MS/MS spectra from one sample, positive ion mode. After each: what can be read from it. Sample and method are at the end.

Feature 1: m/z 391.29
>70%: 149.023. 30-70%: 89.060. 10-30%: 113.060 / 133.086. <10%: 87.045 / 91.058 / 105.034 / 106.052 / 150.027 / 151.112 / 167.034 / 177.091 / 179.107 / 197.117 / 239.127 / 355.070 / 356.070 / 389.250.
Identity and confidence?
By mass alone: 113.060 C6H9O2+, 89.060 C4H9O2+. Formula: undetermined. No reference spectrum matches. Elutes at 559 s.

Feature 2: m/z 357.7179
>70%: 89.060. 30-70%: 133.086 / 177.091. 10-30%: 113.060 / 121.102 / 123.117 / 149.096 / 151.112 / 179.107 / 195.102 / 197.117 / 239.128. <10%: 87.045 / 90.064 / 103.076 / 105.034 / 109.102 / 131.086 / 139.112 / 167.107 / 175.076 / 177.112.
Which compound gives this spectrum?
By mass alone: 123.117 C9H15+, 121.102 C9H13+, 113.060 C6H9O2+, 109.102 C8H13+, 103.076 C5H11O2+, 89.060 C4H9O2+, 87.045 C4H7O2+. Formula: undetermined. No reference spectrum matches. Elutes at 561 s.

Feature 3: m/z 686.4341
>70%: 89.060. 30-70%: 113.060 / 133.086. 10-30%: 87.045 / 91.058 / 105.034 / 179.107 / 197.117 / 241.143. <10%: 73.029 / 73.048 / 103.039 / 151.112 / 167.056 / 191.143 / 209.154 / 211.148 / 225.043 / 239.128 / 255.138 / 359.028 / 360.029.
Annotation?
By mass alone: 113.060 C6H9O2+, 103.039 C4H7O3+, 89.060 C4H9O2+, 87.045 C4H7O2+, 73.029 C3H5O2+. Formula: undetermined. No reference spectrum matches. Elutes at 561 s.

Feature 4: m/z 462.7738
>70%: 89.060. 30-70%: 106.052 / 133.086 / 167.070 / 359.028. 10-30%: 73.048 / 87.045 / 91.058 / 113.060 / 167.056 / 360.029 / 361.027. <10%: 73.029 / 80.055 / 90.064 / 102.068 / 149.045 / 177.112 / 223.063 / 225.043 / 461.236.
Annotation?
By mass alone: 113.060 C6H9O2+, 89.060 C4H9O2+, 87.045 C4H7O2+, 73.029 C3H5O2+. Formula: undetermined. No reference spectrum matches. Elutes at 561 s.

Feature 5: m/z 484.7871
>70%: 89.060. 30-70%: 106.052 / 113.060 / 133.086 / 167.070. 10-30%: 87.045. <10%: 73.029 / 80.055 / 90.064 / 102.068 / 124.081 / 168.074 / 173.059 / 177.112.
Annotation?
By mass alone: 113.060 C6H9O2+, 89.060 C4H9O2+, 87.045 C4H7O2+, 73.029 C3H5O2+. Formula: undetermined. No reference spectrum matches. Elutes at 562 s.

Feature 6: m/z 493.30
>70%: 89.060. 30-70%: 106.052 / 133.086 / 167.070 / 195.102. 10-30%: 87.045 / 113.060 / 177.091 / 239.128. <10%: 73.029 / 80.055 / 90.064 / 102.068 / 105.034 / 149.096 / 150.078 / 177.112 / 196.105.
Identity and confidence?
By mass alone: 113.060 C6H9O2+, 89.060 C4H9O2+, 87.045 C4H7O2+, 73.029 C3H5O2+. Formula: undetermined. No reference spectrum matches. Elutes at 562 s.

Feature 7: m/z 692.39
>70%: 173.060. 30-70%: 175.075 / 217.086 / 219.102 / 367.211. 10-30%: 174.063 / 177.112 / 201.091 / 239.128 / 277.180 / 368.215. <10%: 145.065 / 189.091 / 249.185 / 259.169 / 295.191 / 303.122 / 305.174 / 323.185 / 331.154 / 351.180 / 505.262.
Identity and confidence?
Formula: undetermined. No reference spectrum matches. Elutes at 562 s.

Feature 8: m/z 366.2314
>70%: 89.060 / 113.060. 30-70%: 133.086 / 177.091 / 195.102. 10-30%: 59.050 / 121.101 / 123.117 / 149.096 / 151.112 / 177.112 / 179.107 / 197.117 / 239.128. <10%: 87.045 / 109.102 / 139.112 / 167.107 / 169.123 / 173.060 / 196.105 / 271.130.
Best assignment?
By mass alone: 123.117 C9H15+, 121.101 C9H13+, 113.060 C6H9O2+, 109.102 C8H13+, 89.060 C4H9O2+, 87.045 C4H7O2+, 59.050 C3H7O+. Formula: undetermined. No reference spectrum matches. Elutes at 563 s.

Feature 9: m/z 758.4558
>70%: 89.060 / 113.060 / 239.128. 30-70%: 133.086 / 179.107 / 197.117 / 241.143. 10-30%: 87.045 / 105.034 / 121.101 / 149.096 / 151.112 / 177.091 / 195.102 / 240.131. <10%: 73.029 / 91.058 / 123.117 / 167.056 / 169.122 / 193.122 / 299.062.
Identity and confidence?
By mass alone: 123.117 C9H15+, 121.101 C9H13+, 113.060 C6H9O2+, 89.060 C4H9O2+, 87.045 C4H7O2+, 73.029 C3H5O2+. Formula: undetermined. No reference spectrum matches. Elutes at 563 s.

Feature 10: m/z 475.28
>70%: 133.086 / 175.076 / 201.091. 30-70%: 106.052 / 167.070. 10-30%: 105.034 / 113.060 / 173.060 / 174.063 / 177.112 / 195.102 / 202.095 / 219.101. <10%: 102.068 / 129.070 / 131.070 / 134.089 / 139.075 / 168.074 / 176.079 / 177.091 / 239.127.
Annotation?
By mass alone: 129.070 C10H9+, 113.060 C6H9O2+. Formula: undetermined. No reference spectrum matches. Elutes at 565 s.

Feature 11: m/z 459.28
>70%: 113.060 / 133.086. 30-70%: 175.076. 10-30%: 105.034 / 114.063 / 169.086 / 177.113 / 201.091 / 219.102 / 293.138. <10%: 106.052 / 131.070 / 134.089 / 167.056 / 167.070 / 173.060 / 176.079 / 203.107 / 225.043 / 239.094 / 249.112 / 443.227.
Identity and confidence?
By mass alone: 113.060 C6H9O2+. Formula: undetermined. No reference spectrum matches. Elutes at 565 s.

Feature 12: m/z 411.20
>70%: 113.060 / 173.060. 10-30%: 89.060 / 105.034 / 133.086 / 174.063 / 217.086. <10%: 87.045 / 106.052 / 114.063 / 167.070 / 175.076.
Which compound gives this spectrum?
By mass alone: 113.060 C6H9O2+, 89.060 C4H9O2+. Formula: undetermined. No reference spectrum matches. Elutes at 566 s.

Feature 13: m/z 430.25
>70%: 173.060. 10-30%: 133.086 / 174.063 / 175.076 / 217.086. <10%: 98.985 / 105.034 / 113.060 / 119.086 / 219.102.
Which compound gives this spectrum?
By mass alone: 119.086 C9H11+, 113.060 C6H9O2+. Formula: undetermined. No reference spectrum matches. Elutes at 566 s.

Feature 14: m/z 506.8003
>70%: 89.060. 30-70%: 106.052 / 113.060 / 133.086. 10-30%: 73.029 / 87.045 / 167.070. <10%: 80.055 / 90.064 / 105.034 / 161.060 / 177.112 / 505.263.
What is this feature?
By mass alone: 113.060 C6H9O2+, 89.060 C4H9O2+, 87.045 C4H7O2+, 73.029 C3H5O2+. Formula: undetermined. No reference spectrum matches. Elutes at 567 s.

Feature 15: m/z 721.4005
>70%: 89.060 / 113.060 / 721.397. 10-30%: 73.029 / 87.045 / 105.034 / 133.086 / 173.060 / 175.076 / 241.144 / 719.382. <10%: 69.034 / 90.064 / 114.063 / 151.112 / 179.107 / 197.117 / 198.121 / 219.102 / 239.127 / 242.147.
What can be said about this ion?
By mass alone: 113.060 C6H9O2+, 89.060 C4H9O2+, 87.045 C4H7O2+, 73.029 C3H5O2+, 69.034 C4H5O+. Formula: undetermined. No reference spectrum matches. Elutes at 567 s.

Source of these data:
Organism: Theonella swinhoei
Acquired on: Q Exactive
Study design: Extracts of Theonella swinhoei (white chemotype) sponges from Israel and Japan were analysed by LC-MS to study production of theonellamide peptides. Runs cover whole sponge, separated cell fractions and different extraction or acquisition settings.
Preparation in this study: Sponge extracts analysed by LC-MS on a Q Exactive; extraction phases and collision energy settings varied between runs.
Project: Theonella swinhoei (white chemotype)
